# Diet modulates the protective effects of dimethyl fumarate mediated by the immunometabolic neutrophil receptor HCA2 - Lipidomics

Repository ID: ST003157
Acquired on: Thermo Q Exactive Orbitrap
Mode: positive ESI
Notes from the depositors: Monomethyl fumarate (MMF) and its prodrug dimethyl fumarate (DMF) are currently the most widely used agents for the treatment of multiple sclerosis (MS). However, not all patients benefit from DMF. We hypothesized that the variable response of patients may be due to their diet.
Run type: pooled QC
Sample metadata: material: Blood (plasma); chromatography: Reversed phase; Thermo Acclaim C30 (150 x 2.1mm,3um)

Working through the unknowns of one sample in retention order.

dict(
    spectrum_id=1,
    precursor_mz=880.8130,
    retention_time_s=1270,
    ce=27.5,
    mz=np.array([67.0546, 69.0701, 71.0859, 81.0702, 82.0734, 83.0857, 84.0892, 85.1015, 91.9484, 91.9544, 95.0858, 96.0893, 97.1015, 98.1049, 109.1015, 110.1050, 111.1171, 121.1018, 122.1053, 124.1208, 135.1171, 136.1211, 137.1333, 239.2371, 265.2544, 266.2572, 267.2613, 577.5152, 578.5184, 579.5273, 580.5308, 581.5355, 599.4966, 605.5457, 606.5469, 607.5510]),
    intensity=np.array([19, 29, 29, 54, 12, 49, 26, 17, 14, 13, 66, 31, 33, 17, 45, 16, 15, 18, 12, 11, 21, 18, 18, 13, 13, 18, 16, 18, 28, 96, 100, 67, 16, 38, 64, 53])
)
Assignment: No confident match or formula.

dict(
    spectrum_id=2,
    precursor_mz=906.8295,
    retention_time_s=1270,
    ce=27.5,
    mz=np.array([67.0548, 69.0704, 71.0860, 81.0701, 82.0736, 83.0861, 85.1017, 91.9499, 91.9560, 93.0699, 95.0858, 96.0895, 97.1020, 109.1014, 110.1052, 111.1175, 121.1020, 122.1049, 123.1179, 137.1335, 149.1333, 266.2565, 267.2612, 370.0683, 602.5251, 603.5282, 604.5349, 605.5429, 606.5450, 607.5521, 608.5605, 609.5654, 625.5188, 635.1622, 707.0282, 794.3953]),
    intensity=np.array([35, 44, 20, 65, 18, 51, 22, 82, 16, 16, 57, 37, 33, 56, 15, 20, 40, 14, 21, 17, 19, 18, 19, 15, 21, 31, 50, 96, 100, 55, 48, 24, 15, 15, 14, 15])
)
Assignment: No annotation.

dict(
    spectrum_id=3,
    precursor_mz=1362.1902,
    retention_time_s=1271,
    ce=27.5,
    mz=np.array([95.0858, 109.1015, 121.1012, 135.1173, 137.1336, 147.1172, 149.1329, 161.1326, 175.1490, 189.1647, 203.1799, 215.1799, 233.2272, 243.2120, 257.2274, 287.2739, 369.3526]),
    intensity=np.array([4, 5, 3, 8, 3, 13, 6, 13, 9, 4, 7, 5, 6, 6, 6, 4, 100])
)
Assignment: Unknown.

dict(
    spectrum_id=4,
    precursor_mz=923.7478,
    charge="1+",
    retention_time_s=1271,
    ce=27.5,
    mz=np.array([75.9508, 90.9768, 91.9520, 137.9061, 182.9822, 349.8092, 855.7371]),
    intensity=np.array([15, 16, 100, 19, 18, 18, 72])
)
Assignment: Ion formula C57H104KO6+; adduct and structure open. Another ion of the same compound would help confirm this. Much of the strong signal is not assigned to this ion.

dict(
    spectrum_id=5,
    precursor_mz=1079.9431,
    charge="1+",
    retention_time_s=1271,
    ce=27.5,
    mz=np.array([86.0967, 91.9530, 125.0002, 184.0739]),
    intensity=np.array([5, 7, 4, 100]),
    ion=["C5H12N+", "", "C2H6O4P+", "C5H15NO4P+"]
)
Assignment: Best ion formula, uncertain: C65H128N2O7P+.

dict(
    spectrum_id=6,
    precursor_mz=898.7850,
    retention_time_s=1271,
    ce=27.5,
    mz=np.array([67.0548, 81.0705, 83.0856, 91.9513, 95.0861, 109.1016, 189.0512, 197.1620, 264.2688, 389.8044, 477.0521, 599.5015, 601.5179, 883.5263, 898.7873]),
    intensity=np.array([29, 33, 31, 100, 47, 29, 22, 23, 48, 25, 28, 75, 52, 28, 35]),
    ion=["C5H7+", "C6H9+", "C6H11+", "", "C7H11+", "C8H13+", "", "", "C18H34N+", "", "", "C39H67O4+", "C39H69O4+", "", "C57H104NO6+ precursor"]
)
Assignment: Ion formula C57H104NO6+; adduct and structure open. Class: Glycerolipids. The spectrum may be mixed.

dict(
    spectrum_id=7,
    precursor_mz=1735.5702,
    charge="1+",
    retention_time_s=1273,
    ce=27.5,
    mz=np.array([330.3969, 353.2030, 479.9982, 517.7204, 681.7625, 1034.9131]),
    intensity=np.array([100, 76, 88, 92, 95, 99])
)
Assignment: Ion formula C110H208NO12+; adduct and structure open. Another ion of the same compound would help confirm this. Much of the strong signal is not assigned to this ion.

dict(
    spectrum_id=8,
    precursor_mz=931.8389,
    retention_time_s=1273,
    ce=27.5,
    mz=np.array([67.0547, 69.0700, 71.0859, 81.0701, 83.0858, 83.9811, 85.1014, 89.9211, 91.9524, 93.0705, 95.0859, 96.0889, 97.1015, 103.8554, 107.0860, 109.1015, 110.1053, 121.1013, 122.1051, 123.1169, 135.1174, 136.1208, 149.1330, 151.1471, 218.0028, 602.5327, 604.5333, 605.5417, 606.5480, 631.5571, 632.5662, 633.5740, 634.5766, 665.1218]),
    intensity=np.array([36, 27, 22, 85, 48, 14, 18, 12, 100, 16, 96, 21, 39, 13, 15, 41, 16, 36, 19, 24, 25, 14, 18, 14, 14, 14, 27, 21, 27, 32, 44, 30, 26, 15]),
    ion=["C5H7+", "C5H9+", "C5H11+", "C6H9+", "C6H11+", "", "C6H13+", "", "", "C7H9+", "C7H11+", "", "C7H13+", "", "C8H11+", "C8H13+", "", "C9H13+", "", "C9H15+", "C10H15+", "", "C11H17+", "", "", "C35H72NO6+", "C38H70NO4+", "C38H71NO4+•", "C38H72NO4+", "C40H73NO4+•", "C40H74NO4+", "C40H75NO4+•", "C40H76NO4+", ""]
)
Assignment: Best ion formula, uncertain: C58H111N2O6+. Another ion of the same compound would help confirm this.

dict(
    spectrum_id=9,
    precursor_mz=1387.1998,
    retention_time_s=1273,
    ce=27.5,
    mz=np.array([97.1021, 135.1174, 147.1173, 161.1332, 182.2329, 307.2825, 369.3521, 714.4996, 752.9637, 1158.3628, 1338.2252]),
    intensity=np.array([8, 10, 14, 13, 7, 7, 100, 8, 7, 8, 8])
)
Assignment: Unknown.

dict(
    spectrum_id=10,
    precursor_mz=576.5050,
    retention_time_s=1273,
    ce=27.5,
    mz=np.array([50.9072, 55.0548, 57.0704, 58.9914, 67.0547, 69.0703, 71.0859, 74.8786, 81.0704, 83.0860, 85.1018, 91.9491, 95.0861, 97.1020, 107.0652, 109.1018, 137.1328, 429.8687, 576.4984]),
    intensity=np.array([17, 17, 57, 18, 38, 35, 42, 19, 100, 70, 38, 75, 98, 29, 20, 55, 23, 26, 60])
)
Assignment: Best ion formula, uncertain: C37H67O4+. What was isolated is the M+1 isotope of that ion.

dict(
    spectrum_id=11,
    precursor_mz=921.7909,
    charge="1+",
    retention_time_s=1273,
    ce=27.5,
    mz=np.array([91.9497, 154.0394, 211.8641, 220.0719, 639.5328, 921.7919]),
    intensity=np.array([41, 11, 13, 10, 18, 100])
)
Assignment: Best ion formula, uncertain: C58H106NaO6+. Another ion of the same compound would help confirm this.

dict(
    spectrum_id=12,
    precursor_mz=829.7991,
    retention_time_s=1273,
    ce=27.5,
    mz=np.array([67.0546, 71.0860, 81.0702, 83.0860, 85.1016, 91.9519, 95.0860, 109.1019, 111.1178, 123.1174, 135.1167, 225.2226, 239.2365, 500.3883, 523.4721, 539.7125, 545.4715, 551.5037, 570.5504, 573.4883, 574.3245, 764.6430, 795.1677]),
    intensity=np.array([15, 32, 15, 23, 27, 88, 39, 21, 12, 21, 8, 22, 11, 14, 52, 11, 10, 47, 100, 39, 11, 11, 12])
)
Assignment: Not annotated. The spectrum may be mixed.

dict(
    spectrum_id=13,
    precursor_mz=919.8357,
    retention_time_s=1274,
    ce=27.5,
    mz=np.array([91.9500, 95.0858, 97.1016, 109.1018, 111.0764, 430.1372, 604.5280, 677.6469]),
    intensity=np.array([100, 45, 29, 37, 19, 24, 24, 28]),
    ion=["", "C7H11+", "C7H13+", "C8H13+", "", "", "C38H70NO4+", "C44H85O4+"]
)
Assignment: Best ion formula, uncertain: C57H111N2O6+. Another ion of the same compound would help confirm this.

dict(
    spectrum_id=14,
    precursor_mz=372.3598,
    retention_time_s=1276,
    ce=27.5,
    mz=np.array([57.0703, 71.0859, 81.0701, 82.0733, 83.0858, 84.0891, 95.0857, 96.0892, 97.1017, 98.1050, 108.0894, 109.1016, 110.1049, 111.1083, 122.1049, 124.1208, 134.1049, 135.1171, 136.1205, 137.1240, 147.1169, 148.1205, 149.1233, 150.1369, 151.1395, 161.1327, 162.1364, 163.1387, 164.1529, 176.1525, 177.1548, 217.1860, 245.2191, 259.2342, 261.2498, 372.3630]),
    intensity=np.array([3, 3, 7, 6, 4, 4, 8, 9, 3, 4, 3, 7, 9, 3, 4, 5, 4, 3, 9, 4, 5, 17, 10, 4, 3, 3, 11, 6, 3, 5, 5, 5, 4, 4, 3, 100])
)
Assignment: Unknown.

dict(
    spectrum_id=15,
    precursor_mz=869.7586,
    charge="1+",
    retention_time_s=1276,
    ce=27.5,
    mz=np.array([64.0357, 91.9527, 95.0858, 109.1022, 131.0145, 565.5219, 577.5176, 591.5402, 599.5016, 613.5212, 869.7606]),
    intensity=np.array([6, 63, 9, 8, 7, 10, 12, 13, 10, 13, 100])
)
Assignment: Ion formula C54H102NaO6+; adduct and structure open. Another ion of the same compound would help confirm this.

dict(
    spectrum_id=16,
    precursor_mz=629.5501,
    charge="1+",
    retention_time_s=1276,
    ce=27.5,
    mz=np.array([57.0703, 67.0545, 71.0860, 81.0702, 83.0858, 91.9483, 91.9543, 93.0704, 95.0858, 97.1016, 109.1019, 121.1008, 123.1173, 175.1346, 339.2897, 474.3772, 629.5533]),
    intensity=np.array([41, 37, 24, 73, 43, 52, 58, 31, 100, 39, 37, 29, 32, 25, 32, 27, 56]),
    ion=["C4H9+", "C5H7+", "C5H11+", "C6H9+", "C6H11+", "", "", "C7H9+", "C7H11+", "C7H13+", "C8H13+", "C9H13+", "C9H15+", "C9H19O3+", "", "", "C39H74NaO4+ precursor"]
)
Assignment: Best ion formula, uncertain: C39H74NaO4+. Another ion of the same compound would help confirm this.
